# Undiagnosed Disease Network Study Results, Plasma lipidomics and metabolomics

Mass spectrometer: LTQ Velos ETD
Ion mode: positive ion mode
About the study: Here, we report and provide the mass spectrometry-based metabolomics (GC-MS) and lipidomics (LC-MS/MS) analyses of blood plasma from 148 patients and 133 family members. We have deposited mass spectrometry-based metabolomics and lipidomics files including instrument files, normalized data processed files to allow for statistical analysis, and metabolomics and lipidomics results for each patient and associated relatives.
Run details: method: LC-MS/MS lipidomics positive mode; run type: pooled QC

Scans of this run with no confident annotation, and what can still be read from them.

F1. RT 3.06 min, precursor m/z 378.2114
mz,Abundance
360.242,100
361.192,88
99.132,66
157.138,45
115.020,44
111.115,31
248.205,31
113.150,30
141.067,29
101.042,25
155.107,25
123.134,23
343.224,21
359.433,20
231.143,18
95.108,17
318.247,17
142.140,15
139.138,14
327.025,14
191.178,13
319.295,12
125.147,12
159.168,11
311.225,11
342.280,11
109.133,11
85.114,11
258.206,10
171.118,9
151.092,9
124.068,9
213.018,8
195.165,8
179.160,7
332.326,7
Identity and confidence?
Tentative composition C17H32NO8+. A better scan would help confirm this. Much of the strong signal is not assigned to this ion.

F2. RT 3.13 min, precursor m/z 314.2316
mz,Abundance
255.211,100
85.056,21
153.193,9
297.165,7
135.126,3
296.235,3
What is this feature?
Tentative composition C17H32NO4+. A better scan would help confirm this. Much of the strong signal is not assigned to this ion.

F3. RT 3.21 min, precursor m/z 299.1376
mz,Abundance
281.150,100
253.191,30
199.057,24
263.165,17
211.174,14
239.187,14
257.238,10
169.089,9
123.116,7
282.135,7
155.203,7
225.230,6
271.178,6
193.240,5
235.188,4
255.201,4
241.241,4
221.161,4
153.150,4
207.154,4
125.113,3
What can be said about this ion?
Tentative composition C17H19N2O3+. A better scan would help confirm this.

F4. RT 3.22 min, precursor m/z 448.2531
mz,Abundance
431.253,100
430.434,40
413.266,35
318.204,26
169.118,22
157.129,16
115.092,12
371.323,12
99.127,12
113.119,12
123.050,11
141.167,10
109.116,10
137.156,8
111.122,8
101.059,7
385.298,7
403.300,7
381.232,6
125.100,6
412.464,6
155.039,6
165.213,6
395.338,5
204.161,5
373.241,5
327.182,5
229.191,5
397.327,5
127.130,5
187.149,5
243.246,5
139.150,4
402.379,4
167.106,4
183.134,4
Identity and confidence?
Tentative composition C21H38NO9+. A better scan would help confirm this.

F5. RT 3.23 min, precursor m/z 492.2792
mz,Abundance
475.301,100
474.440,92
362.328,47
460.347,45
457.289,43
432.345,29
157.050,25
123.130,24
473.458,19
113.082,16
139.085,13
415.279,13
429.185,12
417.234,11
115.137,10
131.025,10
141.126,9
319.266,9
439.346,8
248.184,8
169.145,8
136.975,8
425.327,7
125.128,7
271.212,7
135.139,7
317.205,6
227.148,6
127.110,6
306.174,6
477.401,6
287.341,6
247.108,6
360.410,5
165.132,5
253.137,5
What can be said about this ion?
Ion formula C23H42NO10+; adduct and structure open. A better scan would help confirm this. Much of the strong signal is not assigned to this ion.

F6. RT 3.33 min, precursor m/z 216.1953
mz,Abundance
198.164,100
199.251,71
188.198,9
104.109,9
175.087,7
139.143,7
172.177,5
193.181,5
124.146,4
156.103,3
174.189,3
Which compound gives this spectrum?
Tentative composition C12H26NO2+. Much of the strong signal is not assigned to this ion.

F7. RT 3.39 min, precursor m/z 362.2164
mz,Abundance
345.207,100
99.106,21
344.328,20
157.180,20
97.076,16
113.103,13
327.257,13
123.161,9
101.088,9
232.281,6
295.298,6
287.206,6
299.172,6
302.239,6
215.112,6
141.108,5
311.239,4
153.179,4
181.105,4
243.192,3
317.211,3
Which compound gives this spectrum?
Ion formula C17H32NO7+; adduct and structure open. A better scan would help confirm this. Much of the strong signal is not assigned to this ion.

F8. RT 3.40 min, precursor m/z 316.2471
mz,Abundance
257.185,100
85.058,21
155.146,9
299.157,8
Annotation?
Tentative composition C17H34NO4+. A better scan would help confirm this. Much of the strong signal is not assigned to this ion.

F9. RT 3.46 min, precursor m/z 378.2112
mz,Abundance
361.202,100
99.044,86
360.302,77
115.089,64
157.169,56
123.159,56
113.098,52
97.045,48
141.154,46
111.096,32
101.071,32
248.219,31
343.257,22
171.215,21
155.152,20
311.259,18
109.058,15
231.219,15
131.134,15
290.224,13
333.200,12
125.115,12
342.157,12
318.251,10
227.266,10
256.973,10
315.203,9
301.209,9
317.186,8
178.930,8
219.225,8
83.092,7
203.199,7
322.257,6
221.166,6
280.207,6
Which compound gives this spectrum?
By mass alone: 157.169 C9H21N2+, 101.071 C4H9N2O+, 99.044 C5H7O2+. No formula scored well. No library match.

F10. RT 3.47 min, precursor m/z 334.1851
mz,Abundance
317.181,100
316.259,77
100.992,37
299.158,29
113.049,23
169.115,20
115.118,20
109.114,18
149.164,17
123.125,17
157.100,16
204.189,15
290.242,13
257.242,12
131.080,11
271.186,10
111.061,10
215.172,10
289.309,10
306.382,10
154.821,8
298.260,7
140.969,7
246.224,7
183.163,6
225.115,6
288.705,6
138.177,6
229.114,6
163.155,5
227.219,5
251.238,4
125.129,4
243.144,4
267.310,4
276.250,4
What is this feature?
Ion formula C15H28NO7+; adduct and structure open. A better scan would help confirm this. Much of the strong signal is not assigned to this ion.

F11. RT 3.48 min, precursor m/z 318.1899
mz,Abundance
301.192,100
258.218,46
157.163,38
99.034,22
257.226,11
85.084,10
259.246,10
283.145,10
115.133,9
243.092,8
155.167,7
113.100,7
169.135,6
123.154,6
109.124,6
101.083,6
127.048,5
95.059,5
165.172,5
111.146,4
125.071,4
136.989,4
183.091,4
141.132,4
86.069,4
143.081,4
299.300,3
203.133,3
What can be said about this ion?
Ion formula C15H28NO6+; adduct and structure open. A better scan would help confirm this. Much of the strong signal is not assigned to this ion.

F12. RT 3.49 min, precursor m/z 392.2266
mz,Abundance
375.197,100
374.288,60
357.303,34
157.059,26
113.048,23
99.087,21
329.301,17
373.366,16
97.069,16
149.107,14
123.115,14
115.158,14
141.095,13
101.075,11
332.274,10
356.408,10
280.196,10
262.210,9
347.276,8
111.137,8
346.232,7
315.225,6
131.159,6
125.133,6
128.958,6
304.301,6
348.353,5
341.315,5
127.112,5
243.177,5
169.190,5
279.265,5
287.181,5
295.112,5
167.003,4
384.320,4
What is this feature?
By mass alone: 149.107 C9H13N2+, 125.133 C9H17+. No formula scored well. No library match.

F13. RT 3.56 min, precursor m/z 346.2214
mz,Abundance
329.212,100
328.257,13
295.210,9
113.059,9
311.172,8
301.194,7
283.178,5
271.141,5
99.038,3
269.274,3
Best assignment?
Ion formula C17H32NO6+; adduct and structure open. A better scan would help confirm this. Much of the strong signal is not assigned to this ion.

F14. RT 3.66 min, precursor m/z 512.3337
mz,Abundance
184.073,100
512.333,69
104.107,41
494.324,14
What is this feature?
A weak lead: LPC 16:0;O, C24H50NO8P, [M+H]+.
Fragment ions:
512.333 precursor
494.324 C24H49NO7P+
184.073 C5H15NO4P+
104.107 C5H14NO+

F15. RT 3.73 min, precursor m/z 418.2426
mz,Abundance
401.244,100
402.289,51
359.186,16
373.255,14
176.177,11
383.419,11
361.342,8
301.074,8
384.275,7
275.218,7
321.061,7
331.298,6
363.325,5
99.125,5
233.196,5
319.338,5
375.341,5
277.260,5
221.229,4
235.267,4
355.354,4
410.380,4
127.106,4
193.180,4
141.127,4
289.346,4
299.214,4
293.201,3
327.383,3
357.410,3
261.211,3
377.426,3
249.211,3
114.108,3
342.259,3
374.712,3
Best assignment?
Ion formula C20H36NO8+; adduct and structure open. A better scan would help confirm this.

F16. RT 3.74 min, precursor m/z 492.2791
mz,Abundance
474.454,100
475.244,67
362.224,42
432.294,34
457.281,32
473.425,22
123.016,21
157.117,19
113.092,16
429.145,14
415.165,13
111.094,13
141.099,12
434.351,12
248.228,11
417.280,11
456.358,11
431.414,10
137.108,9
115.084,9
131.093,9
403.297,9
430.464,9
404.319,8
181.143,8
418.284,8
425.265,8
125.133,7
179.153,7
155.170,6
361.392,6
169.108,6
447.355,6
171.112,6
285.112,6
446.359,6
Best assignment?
Ion formula C23H42NO10+; adduct and structure open. A better scan would help confirm this.
